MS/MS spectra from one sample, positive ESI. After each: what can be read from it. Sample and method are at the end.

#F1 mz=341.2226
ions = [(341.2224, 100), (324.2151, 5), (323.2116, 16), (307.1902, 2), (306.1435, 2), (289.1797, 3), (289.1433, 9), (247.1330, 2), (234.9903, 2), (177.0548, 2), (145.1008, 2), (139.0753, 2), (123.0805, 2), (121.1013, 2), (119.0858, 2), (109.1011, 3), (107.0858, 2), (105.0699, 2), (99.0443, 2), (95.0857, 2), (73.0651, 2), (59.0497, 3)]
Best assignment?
C21H29N2O2+; most likely C21H28N2O2 as [M+H]+. No structure assigned. (p = 0.75). Observed at 218 s.
Chance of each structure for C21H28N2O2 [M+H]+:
- Ethylhydrocupreine, CCOc1ccc2nccc(C(O)C3CC4CCN3CC4CC)c2c1, p=0.22
- not listed, p=0.78
Assigned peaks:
- m/z 59.0497 C3H7O+
- m/z 73.0651 C4H9O+
- m/z 95.0857 C7H11+
- m/z 99.0443 C5H7O2+
- m/z 105.0699 C8H9+
- m/z 107.0858 C8H11+
- m/z 109.1011 C8H13+
- m/z 119.0858 C9H11+
- m/z 121.1013 C9H13+
- m/z 123.0805 C8H11O+
- m/z 139.0753 C8H11O2+
- m/z 145.1008 C11H13+
- m/z 323.2116 C21H27N2O+ (H2O lost)
- m/z 341.2224 C21H29N2O2+ precursor

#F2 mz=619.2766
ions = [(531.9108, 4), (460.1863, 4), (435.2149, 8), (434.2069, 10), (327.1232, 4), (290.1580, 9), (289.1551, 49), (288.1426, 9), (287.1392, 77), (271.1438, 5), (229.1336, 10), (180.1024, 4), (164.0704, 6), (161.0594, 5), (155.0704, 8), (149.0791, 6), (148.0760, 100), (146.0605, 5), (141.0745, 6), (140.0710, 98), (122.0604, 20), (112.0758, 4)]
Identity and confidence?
C33H39N4O8+; most likely C33H38N4O8 as [M+H]+. No structure assigned. Likely class: Tetrapyrroles and derivatives. (p = 0.90). Observed at 217 s.
Chance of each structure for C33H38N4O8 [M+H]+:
- C=CC1=C(C)C(Cc2[nH]c(C3c4[nH]c(CC5NC(=O)C(C)=C5CCO)c(C)c4C(=O)C3C(=O)O)c(CCC(=O)O)c2C)NC1=O (in silico), p=0.19
- not listed, p=0.81
Assigned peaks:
- m/z 122.0604 C7H8NO+
- m/z 140.0710 C7H10NO2+
- m/z 146.0605 C9H8NO+
- m/z 148.0760 C9H10NO+
- m/z 155.0704 C8H11O3+
- m/z 161.0594 C10H9O2+
- m/z 164.0704 C9H10NO2+
- m/z 229.1336 C14H17N2O+
- m/z 271.1438 C16H19N2O2+
- m/z 287.1392 C16H19N2O3+
- m/z 289.1551 C16H21N2O3+
- m/z 434.2069 C25H28N3O4+
- m/z 460.1863 C26H26N3O5+

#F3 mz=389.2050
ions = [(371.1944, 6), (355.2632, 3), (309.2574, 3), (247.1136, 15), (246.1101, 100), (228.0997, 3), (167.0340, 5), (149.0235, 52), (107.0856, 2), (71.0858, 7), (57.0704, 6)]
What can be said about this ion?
Ranked ion formulas (unconfirmed): C19H30N2NaO5+ (80% of fragment height). Small ions: 71.0858 C5H11+, 57.0704 C4H9+. Observed at 218 s.

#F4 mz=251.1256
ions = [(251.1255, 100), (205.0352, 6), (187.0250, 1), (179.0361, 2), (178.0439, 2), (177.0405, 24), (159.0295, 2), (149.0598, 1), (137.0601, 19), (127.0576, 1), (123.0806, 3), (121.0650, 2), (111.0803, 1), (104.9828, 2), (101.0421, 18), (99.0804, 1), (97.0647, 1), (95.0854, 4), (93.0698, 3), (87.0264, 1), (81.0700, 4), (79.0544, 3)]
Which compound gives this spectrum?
Best ion formula, uncertain: C12H20NaO4+. A better scan would help confirm this. Observed at 219 s.

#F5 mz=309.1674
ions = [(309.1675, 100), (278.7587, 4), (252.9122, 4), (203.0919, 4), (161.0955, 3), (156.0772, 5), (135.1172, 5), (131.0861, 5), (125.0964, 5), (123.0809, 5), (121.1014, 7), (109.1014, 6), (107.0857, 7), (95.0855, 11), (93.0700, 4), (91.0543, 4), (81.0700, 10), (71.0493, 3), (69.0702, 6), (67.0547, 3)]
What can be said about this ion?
Best ion formula, uncertain: C15H26NaO5+. This ion alone may not settle the call. (p = 0.72). Observed at 227 s.
Assigned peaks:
- m/z 67.0547 C5H7+
- m/z 69.0702 C5H9+
- m/z 71.0493 C4H7O+
- m/z 81.0700 C6H9+
- m/z 91.0543 C7H7+
- m/z 93.0700 C7H9+
- m/z 95.0855 C7H11+
- m/z 107.0857 C8H11+
- m/z 109.1014 C8H13+
- m/z 121.1014 C9H13+
- m/z 123.0809 C8H11O+
- m/z 125.0964 C8H13O+
- m/z 131.0861 C10H11+
- m/z 135.1172 C10H15+
- m/z 161.0955 C11H13O+
- m/z 203.0919 C9H15O5+
- m/z 309.1675 C15H26NaO5+ precursor

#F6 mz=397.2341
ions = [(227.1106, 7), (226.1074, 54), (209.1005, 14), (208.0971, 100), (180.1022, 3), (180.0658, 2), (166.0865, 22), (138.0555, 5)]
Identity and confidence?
Ranked ion formulas (unconfirmed): C20H33N2O6+ (84% of fragment height). Small ions: 166.0865 C9H12NO2+. Observed at 225 s.

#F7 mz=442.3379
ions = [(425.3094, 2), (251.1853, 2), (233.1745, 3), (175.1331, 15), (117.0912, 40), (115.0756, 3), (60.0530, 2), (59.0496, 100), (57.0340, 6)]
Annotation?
Likely PPG (7), CC(O)COC(C)COC(C)COC(C)COC(C)COC(C)COC(C)CO (C21H44O8, [M+NH4]+). Likely class: Organooxygen compounds. (p = 0.86). Observed at 222 s.
Chance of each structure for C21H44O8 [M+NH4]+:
- PPG (7), CC(O)COC(C)COC(C)COC(C)COC(C)COC(C)COC(C)CO, p=0.86
- CC(O)COCC(C)OCC(C)OCC(C)OCC(C)OCC(C)OCC(C)O, p=0.03
- not listed, p=0.11
Assigned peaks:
- m/z 57.0340 C3H5O+
- m/z 59.0496 C3H7O+
- m/z 117.0912 C6H13O2+
- m/z 175.1331 C9H19O3+

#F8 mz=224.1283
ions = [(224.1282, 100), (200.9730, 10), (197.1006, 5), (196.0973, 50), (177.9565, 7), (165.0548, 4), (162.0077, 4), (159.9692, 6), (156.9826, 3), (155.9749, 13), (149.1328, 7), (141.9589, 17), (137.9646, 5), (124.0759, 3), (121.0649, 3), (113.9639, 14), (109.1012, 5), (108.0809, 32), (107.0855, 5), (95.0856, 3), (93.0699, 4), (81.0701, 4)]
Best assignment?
Best ion formula, uncertain: C12H18NO3+. (p = 0.62). Observed at 226 s.
Assigned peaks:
- m/z 81.0701 C6H9+
- m/z 93.0699 C7H9+
- m/z 95.0856 C7H11+
- m/z 107.0855 C8H11+
- m/z 108.0809 C7H10N+
- m/z 109.1012 C8H13+
- m/z 121.0649 C8H9O+
- m/z 124.0759 C7H10NO+
- m/z 149.1328 C11H17+ (CHNO3 lost)
- m/z 165.0548 C9H9O3+ (C3H9N lost)
- m/z 196.0973 C10H14NO3+ (C2H4 lost)
- m/z 224.1282 C12H18NO3+ precursor

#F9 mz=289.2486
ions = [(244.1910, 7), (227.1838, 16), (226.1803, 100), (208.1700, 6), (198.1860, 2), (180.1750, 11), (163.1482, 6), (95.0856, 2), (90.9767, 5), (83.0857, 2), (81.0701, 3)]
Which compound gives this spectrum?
Best ion formula, uncertain: C15H33N2O3+. (p = 0.61). Observed at 230 s.
Assigned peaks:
- m/z 163.1482 C12H19+
- m/z 180.1750 C12H22N+
- m/z 208.1700 C13H22NO+ (C2H11NO2 lost)
- m/z 226.1803 C13H24NO2+ (C2H9NO lost)
- m/z 244.1910 C13H26NO3+ (C2H7N lost)

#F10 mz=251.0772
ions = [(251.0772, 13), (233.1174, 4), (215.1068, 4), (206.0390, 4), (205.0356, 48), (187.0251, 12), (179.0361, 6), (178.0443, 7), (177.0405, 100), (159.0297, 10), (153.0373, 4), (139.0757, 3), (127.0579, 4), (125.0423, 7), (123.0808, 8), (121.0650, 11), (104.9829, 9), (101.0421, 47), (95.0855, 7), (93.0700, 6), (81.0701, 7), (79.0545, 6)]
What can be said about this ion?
Ranked ion formulas (unconfirmed): C10H19O3S2+ (83% of fragment height). The first would be C10H18O3S2 as [M+H]+. Assuming C10H19O3S2+: fragment formulas: 205.0356 C8H13O2S2+, 187.0251 C8H11OS2+, 177.0405 C7H13OS2+, 159.0297 C7H11S2+, 153.0373 C8H9OS+, 127.0579 C7H11S+, 125.0423 C7H9S+, 123.0808 C8H11O+, 121.0650 C8H9O+, 104.9829 C3H5S2+, 101.0421 C5H9S+, 95.0855 C7H11+, 93.0700 C7H9+, 81.0701 C6H9+, 79.0545 C6H7+. Losses from the precursor: C2H6O to 205.0356. Observed at 216 s.

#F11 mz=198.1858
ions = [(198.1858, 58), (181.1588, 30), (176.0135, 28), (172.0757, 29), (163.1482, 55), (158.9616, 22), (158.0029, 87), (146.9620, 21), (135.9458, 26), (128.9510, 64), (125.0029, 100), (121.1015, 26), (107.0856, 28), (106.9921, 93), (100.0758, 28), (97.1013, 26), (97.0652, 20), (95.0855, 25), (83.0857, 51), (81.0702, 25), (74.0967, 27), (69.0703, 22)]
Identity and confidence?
Best ion formula, uncertain: C12H24NO+. Observed at 230 s.

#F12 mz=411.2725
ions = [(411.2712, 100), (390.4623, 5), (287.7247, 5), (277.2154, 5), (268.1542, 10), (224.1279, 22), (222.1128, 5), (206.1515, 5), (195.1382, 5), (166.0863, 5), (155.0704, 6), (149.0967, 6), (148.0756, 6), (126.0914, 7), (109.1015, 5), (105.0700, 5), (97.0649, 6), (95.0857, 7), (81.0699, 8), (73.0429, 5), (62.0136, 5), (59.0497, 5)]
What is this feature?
Best ion formula, uncertain: C21H40NaO6+. A better scan would help confirm this. Observed at 223 s.

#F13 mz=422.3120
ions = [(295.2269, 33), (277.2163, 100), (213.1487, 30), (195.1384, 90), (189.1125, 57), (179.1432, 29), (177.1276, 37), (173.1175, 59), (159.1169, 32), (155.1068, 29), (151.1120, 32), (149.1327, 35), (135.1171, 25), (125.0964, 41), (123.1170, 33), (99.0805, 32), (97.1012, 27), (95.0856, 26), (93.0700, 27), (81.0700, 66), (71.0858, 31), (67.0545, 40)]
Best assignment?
Likely the lipid MG 18:1;O3 (C21H40O7, [M+NH4]+). (p = 0.84). Observed at 226 s.
Assigned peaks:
- m/z 67.0545 C5H7+
- m/z 71.0858 C5H11+
- m/z 81.0700 C6H9+
- m/z 93.0700 C7H9+
- m/z 95.0856 C7H11+
- m/z 97.1012 C7H13+
- m/z 99.0805 C6H11O+
- m/z 123.1170 C9H15+
- m/z 125.0964 C8H13O+
- m/z 135.1171 C10H15+
- m/z 149.1327 C11H17+
- m/z 151.1120 C10H15O+
- m/z 155.1068 C9H15O2+
- m/z 159.1169 C12H15+
- m/z 173.1175 C9H17O3+
- m/z 177.1276 C12H17O+
- m/z 179.1432 C12H19O+
- m/z 189.1125 C9H17O4+
- m/z 195.1384 C12H19O2+
- m/z 213.1487 C12H21O3+
- m/z 277.2163 C18H29O2+
- m/z 295.2269 C18H31O3+

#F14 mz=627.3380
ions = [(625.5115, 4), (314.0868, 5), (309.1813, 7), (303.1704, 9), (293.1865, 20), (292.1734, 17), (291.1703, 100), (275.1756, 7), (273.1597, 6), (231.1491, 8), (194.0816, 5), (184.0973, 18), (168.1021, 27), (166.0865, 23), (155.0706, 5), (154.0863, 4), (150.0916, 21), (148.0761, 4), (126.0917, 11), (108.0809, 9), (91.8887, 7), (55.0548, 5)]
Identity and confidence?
C33H47N4O8+; most likely C33H46N4O8 as [M+H]+. No structure assigned. Likely class: Tetrapyrroles and derivatives. (p = 0.76). Observed at 221 s.
Assigned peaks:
- m/z 55.0548 C4H7+
- m/z 108.0809 C7H10N+
- m/z 126.0917 C7H12NO+
- m/z 150.0916 C9H12NO+
- m/z 154.0863 C8H12NO2+
- m/z 155.0706 C8H11O3+
- m/z 166.0865 C9H12NO2+
- m/z 168.1021 C9H14NO2+
- m/z 184.0973 C9H14NO3+
- m/z 194.0816 C10H12NO3+
- m/z 231.1491 C14H19N2O+
- m/z 273.1597 C16H21N2O2+
- m/z 275.1756 C16H23N2O2+
- m/z 291.1703 C16H23N2O3+
- m/z 293.1865 C16H25N2O3+
- m/z 303.1704 C17H23N2O3+
- m/z 309.1813 C16H25N2O4+
- m/z 314.0868 C13H16NO8+

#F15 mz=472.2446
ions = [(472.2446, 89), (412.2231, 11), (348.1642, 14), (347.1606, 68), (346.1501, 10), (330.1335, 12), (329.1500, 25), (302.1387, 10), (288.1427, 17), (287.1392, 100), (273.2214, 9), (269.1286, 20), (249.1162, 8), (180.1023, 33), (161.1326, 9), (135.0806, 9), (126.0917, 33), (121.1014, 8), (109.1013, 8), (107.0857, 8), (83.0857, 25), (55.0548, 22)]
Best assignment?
Best ion formula, uncertain: C25H34N3O6+. (p = 0.59). Observed at 216 s.
Assigned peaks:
- m/z 55.0548 C4H7+
- m/z 83.0857 C6H11+
- m/z 107.0857 C8H11+
- m/z 109.1013 C8H13+
- m/z 121.1014 C9H13+
- m/z 126.0917 C7H12NO+
- m/z 135.0806 C9H11O+
- m/z 161.1326 C12H17+
- m/z 180.1023 C10H14NO2+
- m/z 269.1286 C16H17N2O2+
- m/z 273.2214 C19H29O+
- m/z 287.1392 C16H19N2O3+
- m/z 302.1387 C17H20NO4+
- m/z 329.1500 C18H21N2O4+
- m/z 330.1335 C18H20NO5+
- m/z 347.1606 C18H23N2O5+
- m/z 412.2231 C23H30N3O4+ (C2H4O2 lost)
- m/z 472.2446 C25H34N3O6+ precursor

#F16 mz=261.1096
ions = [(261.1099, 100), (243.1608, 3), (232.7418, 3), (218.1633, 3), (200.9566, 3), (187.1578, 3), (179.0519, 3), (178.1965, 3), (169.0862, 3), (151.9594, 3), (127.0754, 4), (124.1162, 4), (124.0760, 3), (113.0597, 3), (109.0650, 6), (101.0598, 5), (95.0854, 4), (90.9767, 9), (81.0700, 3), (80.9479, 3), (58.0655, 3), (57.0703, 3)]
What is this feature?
Best ion formula, uncertain: C13H18NaO4+. This ion alone may not settle the call. Observed at 229 s.

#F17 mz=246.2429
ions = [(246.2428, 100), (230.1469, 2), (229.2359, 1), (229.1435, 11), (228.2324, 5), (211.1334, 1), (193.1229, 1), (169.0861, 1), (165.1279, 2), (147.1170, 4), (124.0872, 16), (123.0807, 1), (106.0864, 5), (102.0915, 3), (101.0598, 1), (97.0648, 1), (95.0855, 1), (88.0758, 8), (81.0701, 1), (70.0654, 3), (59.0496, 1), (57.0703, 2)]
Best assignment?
The ion is C14H32NO2+. Observed at 222 s.

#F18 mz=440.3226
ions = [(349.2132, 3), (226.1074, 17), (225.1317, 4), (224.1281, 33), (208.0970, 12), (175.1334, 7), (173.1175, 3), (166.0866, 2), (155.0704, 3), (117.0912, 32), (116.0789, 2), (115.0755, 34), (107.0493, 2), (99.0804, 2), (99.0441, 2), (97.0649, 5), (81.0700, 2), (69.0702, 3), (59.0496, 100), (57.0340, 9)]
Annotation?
Best ion formula, uncertain: C21H46NO8+. A better scan would help confirm this. (p = 0.86). Observed at 227 s.
Assigned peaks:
- m/z 57.0340 C3H5O+
- m/z 59.0496 C3H7O+
- m/z 97.0649 C6H9O+
- m/z 115.0755 C6H11O2+
- m/z 117.0912 C6H13O2+
- m/z 175.1334 C9H19O3+
- m/z 208.0970 C11H14NO3+
- m/z 224.1281 C12H18NO3+
- m/z 226.1074 C11H16NO4+

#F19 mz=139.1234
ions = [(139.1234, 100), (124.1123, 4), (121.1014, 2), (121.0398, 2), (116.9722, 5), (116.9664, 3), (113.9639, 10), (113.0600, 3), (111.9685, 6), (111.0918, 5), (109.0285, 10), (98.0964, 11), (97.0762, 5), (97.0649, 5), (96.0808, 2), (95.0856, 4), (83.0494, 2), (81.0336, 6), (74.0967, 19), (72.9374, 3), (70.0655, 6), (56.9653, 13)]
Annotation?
Best ion formula, uncertain: C8H15N2+. The call may need more than this one scan. Observed at 223 s.

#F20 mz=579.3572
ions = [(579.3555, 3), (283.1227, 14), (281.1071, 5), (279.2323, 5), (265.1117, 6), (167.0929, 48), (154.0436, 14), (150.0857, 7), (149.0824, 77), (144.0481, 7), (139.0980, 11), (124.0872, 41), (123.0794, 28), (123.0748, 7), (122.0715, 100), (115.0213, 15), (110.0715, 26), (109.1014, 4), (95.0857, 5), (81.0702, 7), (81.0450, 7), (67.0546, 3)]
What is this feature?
Ranked ion formulas (unconfirmed): C30H51N4O5S+ (94% of fragment height). Small ions: 167.0929 C7H11N4O+, 149.0824 C7H9N4+, 139.0980 C6H11N4+, 124.0872 C6H10N3+, 122.0715 C6H8N3+, 110.0715 C5H8N3+, 95.0857 C7H11+, 81.0702 C6H9+, 81.0450 C4H5N2+. Commonly read as 110.0715 (histidine immonium), though other structures fit. Observed at 230 s.

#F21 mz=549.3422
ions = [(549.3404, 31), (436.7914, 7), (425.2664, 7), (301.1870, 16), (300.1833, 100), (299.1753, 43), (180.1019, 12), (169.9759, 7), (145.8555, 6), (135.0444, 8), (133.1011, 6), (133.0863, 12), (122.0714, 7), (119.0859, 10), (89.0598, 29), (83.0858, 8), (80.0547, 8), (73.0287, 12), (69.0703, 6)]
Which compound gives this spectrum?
Small ions: 133.1011 C10H13+, 133.0863 C6H13O3+, 122.0714 C6H8N3+, 119.0859 C9H11+, 89.0598 C4H9O2+, 83.0858 C6H11+, 73.0287 C3H5O2+, 69.0703 C5H9+. Commonly read as 89.0598 (polyethylene glycol unit), though other structures fit. Observed at 221 s.

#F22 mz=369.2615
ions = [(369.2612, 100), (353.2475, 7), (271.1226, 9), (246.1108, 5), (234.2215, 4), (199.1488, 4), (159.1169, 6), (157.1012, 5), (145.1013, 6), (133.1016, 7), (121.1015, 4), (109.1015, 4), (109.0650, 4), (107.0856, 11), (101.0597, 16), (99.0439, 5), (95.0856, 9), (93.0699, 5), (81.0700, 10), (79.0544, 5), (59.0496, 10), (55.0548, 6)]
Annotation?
Small ions: 159.1169 C12H15+, 157.1012 C12H13+, 145.1013 C11H13+, 133.1016 C10H13+, 121.1015 C9H13+, 109.1015 C8H13+, 109.0650 C7H9O+, 107.0856 C8H11+, 101.0597 C5H9O2+, 99.0439 C5H7O2+, 95.0856 C7H11+, 93.0699 C7H9+, 81.0700 C6H9+, 79.0544 C6H7+, 59.0496 C3H7O+, 55.0548 C4H7+. Observed at 222 s.
